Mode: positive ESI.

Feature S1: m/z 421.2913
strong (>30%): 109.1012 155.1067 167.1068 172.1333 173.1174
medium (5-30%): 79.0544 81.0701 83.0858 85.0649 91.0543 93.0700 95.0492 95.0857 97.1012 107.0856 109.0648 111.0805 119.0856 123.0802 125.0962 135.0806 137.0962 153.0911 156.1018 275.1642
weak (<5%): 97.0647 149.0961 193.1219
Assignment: Ranked ion formulas (unconfirmed): C20H41N2O7+ (score 0.61, explains 100%). If C20H41N2O7+: fragment formulas: 275.1642 C17H23O3+, 193.1219 C12H17O2+, 173.1174 C9H17O3+, 172.1333 C9H18NO2+, 167.1068 C10H15O2+, 156.1018 C8H14NO2+, 155.1067 C9H15O2+, 153.0911 C9H13O2+, 137.0962 C9H13O+, 135.0806 C9H11O+, 125.0962 C8H13O+, 119.0856 C9H11+, 111.0805 C7H11O+, 109.1012 C8H13+, 109.0648 C7H9O+, 107.0856 C8H11+, 97.1012 C7H13+, 97.0647 C6H9O+, 95.0857 C7H11+, 95.0492 C6H7O+, 93.0700 C7H9+, 91.0543 C7H7+, 85.0649 C5H9O+, 83.0858 C6H11+, 81.0701 C6H9+, 79.0544 C6H7+. Retention time: 10.3 min.

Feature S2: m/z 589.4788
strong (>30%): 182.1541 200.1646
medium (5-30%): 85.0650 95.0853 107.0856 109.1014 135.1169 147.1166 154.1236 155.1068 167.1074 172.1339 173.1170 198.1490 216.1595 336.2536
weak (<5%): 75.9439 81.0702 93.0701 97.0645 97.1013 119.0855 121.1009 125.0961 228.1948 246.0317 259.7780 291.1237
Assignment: Ranked ion formulas (unconfirmed): C32H65N2O7+ (score 0.41, explains 85%). Low-mass fragments fit 173.1170 C9H17O3+, 172.1339 C9H18NO2+, 155.1068 C9H15O2+, 147.1166 C11H15+, 135.1169 C10H15+, 109.1014 C8H13+, 107.0856 C8H11+, 95.0853 C7H11+, 85.0650 C5H9O+. Retention time: 11.2 min.

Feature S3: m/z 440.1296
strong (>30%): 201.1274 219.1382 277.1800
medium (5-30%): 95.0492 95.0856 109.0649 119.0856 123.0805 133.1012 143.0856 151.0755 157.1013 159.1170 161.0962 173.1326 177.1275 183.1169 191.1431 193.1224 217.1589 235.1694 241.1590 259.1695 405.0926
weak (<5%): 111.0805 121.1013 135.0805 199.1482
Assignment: Ranked ion formulas (unconfirmed): C14H28NNaO11P+ (score 0.16, explains 100%). Losses from the precursor: H2O + NH3 to 405.0926. Low-mass fragments fit 173.1326 C13H17+, 159.1170 C12H15+, 157.1013 C12H13+, 151.0755 C9H11O2+, 143.0856 C11H11+, 119.0856 C9H11+, 109.0649 C7H9O+, 95.0856 C7H11+, 95.0492 C6H7O+. Retention time: 10.0 min.

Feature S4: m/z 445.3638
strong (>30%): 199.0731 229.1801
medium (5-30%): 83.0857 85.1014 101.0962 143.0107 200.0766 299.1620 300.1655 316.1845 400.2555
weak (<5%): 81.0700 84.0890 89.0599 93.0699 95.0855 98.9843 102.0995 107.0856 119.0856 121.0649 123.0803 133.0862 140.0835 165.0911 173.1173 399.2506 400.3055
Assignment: Ion formula C24H49N2O5+; adduct and structure open. This ion alone may not settle the call. Retention time: 10.5 min.

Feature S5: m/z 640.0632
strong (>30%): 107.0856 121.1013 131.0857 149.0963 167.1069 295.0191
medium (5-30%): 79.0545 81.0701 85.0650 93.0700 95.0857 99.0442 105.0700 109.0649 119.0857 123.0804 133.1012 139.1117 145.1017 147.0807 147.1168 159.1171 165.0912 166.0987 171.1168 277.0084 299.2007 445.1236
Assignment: Ranked ion formulas (unconfirmed): C22H26NO17S2+ (score 0.35, explains 100%). Low-mass fragments fit 171.1168 C13H15+, 167.1069 C10H15O2+, 165.0912 C10H13O2+, 159.1171 C12H15+, 147.1168 C11H15+, 145.1017 C11H13+, 139.1117 C9H15O+, 131.0857 C10H11+, 119.0857 C9H11+, 109.0649 C7H9O+, 107.0856 C8H11+, 105.0700 C8H9+, 99.0442 C5H7O2+, 95.0857 C7H11+, 93.0700 C7H9+, 85.0650 C5H9O+, 81.0701 C6H9+, 79.0545 C6H7+. Retention time: 10.3 min.

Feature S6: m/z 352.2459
strong (>30%): 81.0188 [CH5O4+] 194.1153 [C9H17NNaO2+] 307.2094
medium (5-30%): 85.0650 [C5H9O+] 94.0264 [C3H5NNaO+] 108.0420 [C4H7NNaO+] 122.0575 [C5H9NNaO+] 136.0733 [C6H11NNaO+] 150.0892 [C7H13NNaO+] 165.1128 [C7H17O4+] 180.0994 [C8H15NNaO2+] 192.0997 [C9H15NNaO2+] 210.1104 [C9H17NNaO3+]
weak (<5%): 89.0597 93.0700 95.0858 113.0085 121.1012 153.0914 164.1055 195.1226 200.2017 306.2411 311.1266 350.2309
Assignment: Ion C18H35NNaO4+, likely [M+Na]+ of C18H35NO4; structure open. Retention time: 10.8 min.
Possible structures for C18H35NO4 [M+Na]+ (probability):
  CCCCCCCCC1OOC(CCCCCCCC(N)=O)O1 (in silico), p=0.19
  not listed, p=0.81

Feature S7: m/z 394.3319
strong (>30%): 112.0757 [C6H10NO+] 130.0864 [C6H12NO2+] 195.1228
medium (5-30%): 84.0809 [C5H10N+] 89.0598 133.0860
weak (<5%): 95.0490 107.0704 113.0598 113.0712 151.0970 177.1121 377.3275
Assignment: Ion C24H44NO3+, likely [M+H]+ of C24H43NO3; structure open. Retention time: 11.2 min.

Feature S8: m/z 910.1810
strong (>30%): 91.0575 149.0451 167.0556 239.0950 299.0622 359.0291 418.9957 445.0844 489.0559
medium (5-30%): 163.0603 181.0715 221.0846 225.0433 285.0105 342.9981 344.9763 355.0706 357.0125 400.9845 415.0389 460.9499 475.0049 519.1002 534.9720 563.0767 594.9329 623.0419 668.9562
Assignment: Low-mass fragments fit 163.0603 C6H11O5+, 149.0451 C5H9O5+. Retention time: 12.5 min.

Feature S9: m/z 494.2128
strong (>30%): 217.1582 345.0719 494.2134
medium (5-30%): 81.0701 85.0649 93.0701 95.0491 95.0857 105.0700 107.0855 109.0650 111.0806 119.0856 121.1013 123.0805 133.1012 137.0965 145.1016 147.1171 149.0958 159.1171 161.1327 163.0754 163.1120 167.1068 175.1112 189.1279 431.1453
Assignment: Low-mass fragments fit 163.1120 C11H15O+, 161.1327 C12H17+, 159.1171 C12H15+, 147.1171 C11H15+, 145.1016 C11H13+, 137.0965 C9H13O+, 119.0856 C9H11+, 111.0806 C7H11O+, 109.0650 C7H9O+, 107.0855 C8H11+, 105.0700 C8H9+, 95.0857 C7H11+, 95.0491 C6H7O+, 93.0701 C7H9+, 85.0649 C5H9O+, 81.0701 C6H9+. Retention time: 10.9 min.

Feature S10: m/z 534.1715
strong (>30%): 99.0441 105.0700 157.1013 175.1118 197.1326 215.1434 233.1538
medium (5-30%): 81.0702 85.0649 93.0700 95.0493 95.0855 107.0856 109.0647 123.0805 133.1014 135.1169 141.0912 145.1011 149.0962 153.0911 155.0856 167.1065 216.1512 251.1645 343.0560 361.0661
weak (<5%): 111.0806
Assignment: Ranked ion formulas (unconfirmed): C24H28N3O11+ (score 0.31, explains 100%). Low-mass fragments fit 157.1013 C12H13+, 155.0856 C12H11+, 153.0911 C9H13O2+, 145.1011 C11H13+, 141.0912 C8H13O2+, 135.1169 C10H15+, 109.0647 C7H9O+, 107.0856 C8H11+, 105.0700 C8H9+, 99.0441 C5H7O2+, 95.0855 C7H11+, 95.0493 C6H7O+, 93.0700 C7H9+, 85.0649 C5H9O+, 81.0702 C6H9+. Retention time: 10.6 min.

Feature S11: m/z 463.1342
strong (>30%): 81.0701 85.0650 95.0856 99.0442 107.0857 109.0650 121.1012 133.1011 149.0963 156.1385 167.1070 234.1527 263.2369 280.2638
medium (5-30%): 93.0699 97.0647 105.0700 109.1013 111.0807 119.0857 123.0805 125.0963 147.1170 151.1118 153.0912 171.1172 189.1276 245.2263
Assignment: Low-mass fragments fit 171.1172 C13H15+, 167.1070 C10H15O2+, 156.1385 C9H18NO+, 153.0912 C9H13O2+, 151.1118 C10H15O+, 147.1170 C11H15+, 125.0963 C8H13O+, 119.0857 C9H11+, 111.0807 C7H11O+, 109.1013 C8H13+, 109.0650 C7H9O+, 107.0857 C8H11+, 105.0700 C8H9+, 99.0442 C5H7O2+, 97.0647 C6H9O+, 95.0856 C7H11+, 93.0699 C7H9+, 85.0650 C5H9O+, 81.0701 C6H9+. Retention time: 10.4 min.

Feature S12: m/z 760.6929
strong (>30%): 154.1228 [C9H16NO+] 172.1334 [C9H18NO2+]
medium (5-30%): 109.1014 [C8H13+] 416.3525 [C27H46NO2+] 418.3687 [C27H48NO2+] 434.3636 [C27H48NO3+] 436.3787 [C27H50NO3+]
weak (<5%): 91.0580 137.0963 285.0091 299.0613 355.0705 398.3427
Assignment: Best ion formula, uncertain: C47H90N3O4+. Retention time: 11.2 min.

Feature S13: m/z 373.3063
strong (>30%): 79.0544 [C6H7+] 81.0702 [C6H9+] 93.0699 [C7H9+] 95.0857 [C7H11+] 107.0856 [C8H11+] 109.1013 [C8H13+] 135.0809 [C9H11O+] 155.1068 [C9H15O2+] 172.1333 [C9H18NO2+] 173.1176 [C9H17O3+]
medium (5-30%): 83.0857 [C6H11+] 85.0650 [C5H9O+] 91.0543 [C7H7+] 95.0494 [C6H7O+] 97.1012 [C7H13+] 105.0698 [C8H9+] 109.0648 [C7H9O+] 111.0807 [C7H11O+] 119.0856 [C9H11+] 121.1012 125.0960 [C8H13O+] 128.1072 [C7H14NO+] 133.1012 137.0962 [C9H13O+] 144.1385 [C8H18NO+] 147.1170 [C11H15+] 149.0963 151.1117 [C10H15O+]
Assignment: Best ion formula, uncertain: C20H41N2O4+. Retention time: 10.5 min.

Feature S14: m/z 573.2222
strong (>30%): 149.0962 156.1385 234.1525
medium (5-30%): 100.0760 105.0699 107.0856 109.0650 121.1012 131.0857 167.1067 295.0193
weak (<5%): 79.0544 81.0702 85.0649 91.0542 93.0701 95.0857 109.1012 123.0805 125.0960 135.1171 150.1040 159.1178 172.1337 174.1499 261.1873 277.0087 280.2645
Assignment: Ranked ion formulas (unconfirmed): C24H37N4O10S+ (score 0.26, explains 100%). Low-mass fragments fit 156.1385 C9H18NO+, 131.0857 C10H11+, 109.0650 C7H9O+, 107.0856 C8H11+, 105.0699 C8H9+, 100.0760 C5H10NO+. Retention time: 11.0 min.

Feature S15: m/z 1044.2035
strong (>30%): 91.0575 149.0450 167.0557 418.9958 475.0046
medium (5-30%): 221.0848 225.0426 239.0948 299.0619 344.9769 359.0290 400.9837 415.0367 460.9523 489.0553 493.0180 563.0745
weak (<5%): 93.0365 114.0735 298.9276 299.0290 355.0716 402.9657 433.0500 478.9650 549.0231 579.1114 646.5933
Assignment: Reads as siloxane background ion. Retention time: 12.5 min.

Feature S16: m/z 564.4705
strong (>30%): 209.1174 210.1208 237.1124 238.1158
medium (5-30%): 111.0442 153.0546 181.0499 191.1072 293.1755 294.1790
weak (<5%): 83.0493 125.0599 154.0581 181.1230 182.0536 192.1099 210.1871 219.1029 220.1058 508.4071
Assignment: Ion C35H63O5+, likely [M+H]+ of C35H62O5; structure open. What was isolated is the M+1 isotope of that ion. Retention time: 12.5 min.

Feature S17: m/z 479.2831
strong (>30%): 217.1048 [C14H17S+] 307.1729 [C18H27O2S+]
medium (5-30%): 99.0441 [C5H7O2+] 163.0578 [C10H11S+] 167.1068 [C10H15O2+] 175.0577 [C11H11S+] 235.1150 [C14H19OS+] 289.1621 [C18H25OS+] 461.2727 [C27H41O4S+ (loss of H2O)] 479.2856 [C27H43O5S+ precursor]
weak (<5%): 85.0649 93.0701 95.0857 105.0700 107.0857 [C8H11+] 109.0650 109.1014 119.0855 121.1011 131.0854 [C10H11+] 132.0888 149.0962 150.0994 159.1171 168.1101 184.1249 203.0892 219.1202 [C14H19S+]
Assignment: Best ion formula, uncertain: C27H43O5S+. Retention time: 10.2 min.

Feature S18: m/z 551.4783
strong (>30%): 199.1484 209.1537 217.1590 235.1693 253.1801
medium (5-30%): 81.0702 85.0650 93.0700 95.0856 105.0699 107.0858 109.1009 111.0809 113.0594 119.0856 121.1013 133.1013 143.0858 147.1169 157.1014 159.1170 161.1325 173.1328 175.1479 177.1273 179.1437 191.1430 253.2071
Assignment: Low-mass fragments fit 173.1328 C13H17+, 161.1325 C12H17+, 159.1170 C12H15+, 157.1014 C12H13+, 147.1169 C11H15+, 143.0858 C11H11+, 119.0856 C9H11+, 113.0594 C6H9O2+, 111.0809 C7H11O+, 109.1009 C8H13+, 107.0858 C8H11+, 105.0699 C8H9+, 95.0856 C7H11+, 93.0700 C7H9+, 85.0650 C5H9O+, 81.0702 C6H9+. Retention time: 12.0 min.

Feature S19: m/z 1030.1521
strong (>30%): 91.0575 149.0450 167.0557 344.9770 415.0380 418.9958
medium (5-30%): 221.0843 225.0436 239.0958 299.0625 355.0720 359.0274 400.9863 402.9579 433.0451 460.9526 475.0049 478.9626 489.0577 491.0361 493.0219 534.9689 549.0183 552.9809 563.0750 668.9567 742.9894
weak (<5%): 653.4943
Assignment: Reads as siloxane background ion. Retention time: 12.2 min.

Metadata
Source given for the study: environmental samples
Mass spectrometer: Q Exactive
Preparation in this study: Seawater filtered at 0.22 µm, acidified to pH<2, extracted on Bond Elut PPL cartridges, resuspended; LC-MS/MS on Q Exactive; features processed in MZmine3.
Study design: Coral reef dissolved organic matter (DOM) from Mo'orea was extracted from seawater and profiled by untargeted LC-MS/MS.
Setting: coral reef, Mo'orea
Material: seawater DOM (PPL extract)
Method: Q Exactive LC-MS/MS, PPL extract
Project: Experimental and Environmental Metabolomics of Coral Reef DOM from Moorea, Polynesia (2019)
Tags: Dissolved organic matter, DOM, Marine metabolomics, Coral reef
